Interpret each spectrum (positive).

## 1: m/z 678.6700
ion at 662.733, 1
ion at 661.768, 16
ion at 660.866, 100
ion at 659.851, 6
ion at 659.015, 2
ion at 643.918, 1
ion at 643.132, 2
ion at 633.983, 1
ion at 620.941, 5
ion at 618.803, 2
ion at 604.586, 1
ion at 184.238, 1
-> Reads as inorganic or metal-containing ion. Observed at 65.9 min.

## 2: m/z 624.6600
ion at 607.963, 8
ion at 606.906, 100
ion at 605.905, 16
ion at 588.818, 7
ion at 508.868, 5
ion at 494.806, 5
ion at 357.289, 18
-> Reads as inorganic or metal-containing ion. Observed at 65.9 min.

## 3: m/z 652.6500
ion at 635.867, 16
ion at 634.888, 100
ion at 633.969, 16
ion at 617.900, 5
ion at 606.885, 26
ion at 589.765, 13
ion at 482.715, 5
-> Reads as inorganic or metal-containing ion. Observed at 66.0 min.

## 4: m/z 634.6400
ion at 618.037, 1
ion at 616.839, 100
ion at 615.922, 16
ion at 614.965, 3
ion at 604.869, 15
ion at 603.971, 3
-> Reads as inorganic or metal-containing ion. Observed at 66.1 min.

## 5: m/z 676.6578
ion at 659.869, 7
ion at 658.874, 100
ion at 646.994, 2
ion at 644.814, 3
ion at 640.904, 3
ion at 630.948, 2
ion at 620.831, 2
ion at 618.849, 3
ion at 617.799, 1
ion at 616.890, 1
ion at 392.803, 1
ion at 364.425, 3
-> Reads as inorganic or metal-containing ion. Observed at 66.2 min.

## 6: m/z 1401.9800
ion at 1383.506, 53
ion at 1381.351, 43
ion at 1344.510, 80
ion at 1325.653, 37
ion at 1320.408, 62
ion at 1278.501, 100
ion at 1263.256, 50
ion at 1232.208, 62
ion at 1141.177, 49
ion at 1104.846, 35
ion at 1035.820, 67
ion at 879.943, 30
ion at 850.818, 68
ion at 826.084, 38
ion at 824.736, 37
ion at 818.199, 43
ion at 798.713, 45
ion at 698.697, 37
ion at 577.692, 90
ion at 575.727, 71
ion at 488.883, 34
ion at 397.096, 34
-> Tentative composition C77H143O17P2+. Another ion of the same compound would help confirm this. Much of the strong signal is not assigned to this ion. Observed at 66.2 min.

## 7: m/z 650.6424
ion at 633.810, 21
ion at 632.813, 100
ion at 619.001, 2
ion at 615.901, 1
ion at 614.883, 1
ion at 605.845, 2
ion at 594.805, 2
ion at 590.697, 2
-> Tentative composition C42H84NO3+. This scan alone may not settle the call. Observed at 66.2 min.

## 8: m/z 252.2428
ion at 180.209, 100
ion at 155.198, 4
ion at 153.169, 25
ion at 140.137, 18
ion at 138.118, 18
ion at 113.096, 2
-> The ion is C15H30N3+. This scan alone may not settle the call. Much of the strong signal is not assigned to this ion. Observed at 66.3 min.

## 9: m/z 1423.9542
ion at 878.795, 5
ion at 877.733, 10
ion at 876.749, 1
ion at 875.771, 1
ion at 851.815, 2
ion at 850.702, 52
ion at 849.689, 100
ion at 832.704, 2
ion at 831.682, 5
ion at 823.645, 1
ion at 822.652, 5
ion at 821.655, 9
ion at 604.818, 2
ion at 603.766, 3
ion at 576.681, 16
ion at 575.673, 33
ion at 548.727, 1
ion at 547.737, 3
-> Tentative composition C77H142NaO17P2+. This scan alone may not settle the call. Much of the strong signal is not assigned to this ion. Observed at 66.3 min.

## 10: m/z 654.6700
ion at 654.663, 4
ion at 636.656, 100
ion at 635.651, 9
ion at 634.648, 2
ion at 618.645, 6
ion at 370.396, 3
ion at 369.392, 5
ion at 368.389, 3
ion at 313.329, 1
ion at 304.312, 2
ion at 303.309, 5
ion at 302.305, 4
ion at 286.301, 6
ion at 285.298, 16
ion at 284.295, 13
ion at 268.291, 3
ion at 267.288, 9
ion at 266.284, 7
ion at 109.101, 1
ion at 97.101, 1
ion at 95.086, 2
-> Reads as inorganic or metal-containing ion. This scan alone may not settle the call. Observed at 66.5 min.

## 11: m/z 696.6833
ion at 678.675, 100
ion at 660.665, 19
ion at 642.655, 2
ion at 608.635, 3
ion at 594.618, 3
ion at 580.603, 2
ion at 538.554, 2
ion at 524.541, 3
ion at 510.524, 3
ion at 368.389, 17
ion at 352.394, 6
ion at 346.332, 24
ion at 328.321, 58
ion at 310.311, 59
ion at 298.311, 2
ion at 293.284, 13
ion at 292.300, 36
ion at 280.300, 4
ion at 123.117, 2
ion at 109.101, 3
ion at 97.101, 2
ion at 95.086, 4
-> A weak lead: Cer 44:0;O3, C44H89NO4, [M+H]+. Observed at 66.5 min.
Peak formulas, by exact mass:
280.300 C19H38N+
292.300 C20H38N+
293.284 C20H37O+
310.311 C20H40NO+
328.321 C20H42NO2+
346.332 C20H44NO3+
352.394 C24H50N+
368.389 C24H50NO+
660.665 C44H86NO2+ (loss of 2 H2O)
678.675 C44H88NO3+ (loss of H2O)

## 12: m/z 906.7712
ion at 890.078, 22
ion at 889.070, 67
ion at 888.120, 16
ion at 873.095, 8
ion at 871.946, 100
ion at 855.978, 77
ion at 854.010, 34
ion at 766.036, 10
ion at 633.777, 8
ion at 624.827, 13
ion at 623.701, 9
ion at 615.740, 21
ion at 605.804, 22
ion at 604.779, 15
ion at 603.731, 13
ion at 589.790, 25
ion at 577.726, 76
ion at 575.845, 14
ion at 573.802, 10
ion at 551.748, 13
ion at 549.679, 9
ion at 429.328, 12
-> Reads as siloxane background ion. This scan alone may not settle the call. Observed at 66.5 min.

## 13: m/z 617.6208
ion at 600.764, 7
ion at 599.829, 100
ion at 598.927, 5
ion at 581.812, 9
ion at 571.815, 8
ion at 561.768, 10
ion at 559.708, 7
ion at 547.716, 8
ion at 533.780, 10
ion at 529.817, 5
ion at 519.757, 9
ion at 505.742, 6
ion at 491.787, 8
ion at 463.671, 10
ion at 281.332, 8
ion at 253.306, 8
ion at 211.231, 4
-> Reads as inorganic or metal-containing ion. Observed at 66.6 min.

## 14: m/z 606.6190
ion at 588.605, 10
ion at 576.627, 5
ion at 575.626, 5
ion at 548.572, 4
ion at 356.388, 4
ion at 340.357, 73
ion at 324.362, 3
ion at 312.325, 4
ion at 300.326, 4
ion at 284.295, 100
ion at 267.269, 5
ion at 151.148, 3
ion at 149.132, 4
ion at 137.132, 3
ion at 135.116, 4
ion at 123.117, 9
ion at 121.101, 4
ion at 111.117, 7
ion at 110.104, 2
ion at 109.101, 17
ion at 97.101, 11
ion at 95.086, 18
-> Tentative composition C40H80NO2+. Observed at 66.6 min.
Structure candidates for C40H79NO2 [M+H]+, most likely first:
N-octadecanoyldocosanamide, CCCCCCCCCCCCCCCCCCCCCC(=O)NC(=O)CCCCCCCCCCCCCCCCC, p=0.14
N-[(E,2S,3R)-3-hydroxyoctadec-4-en-2-yl]docosanamide, CCCCCCCCCCCCCC=CC(O)C(C)NC(=O)CCCCCCCCCCCCCCCCCCCCC, p=0.06
CCCCCCCCCCCCCC=CCC(CO)NC(=O)CCCCCCCCCCCCCCCCCCCCC (in silico), p=0.03
other, p=0.77
Peak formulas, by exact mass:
95.086 C7H11+
97.101 C7H13+
109.101 C8H13+
111.117 C8H15+
121.101 C9H13+
123.117 C9H15+
149.132 C11H17+
267.269 C18H35O+
284.295 C18H38NO+
300.326 C19H42NO+
340.357 C22H46NO+
588.605 C40H78NO+ (loss of H2O)

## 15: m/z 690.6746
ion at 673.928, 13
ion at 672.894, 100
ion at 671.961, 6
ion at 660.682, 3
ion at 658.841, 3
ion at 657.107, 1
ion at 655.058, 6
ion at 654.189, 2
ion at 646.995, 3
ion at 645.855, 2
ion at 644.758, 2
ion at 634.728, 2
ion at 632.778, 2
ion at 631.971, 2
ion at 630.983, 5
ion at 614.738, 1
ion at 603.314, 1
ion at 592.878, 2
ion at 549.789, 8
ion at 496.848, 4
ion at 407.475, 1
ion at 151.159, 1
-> Reads as inorganic or metal-containing ion. Observed at 66.6 min.

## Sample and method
Species: Homo sapiens
Instrument: LTQ Orbitrap Velos
Sample: time: 0 h; material: primary human airway epithelial cells; treatment: icMERS-CoV infection; method: lipidomics LC-MS/MS positive mode, HSS T3 column, LTQ Orbitrap Velos
Dataset: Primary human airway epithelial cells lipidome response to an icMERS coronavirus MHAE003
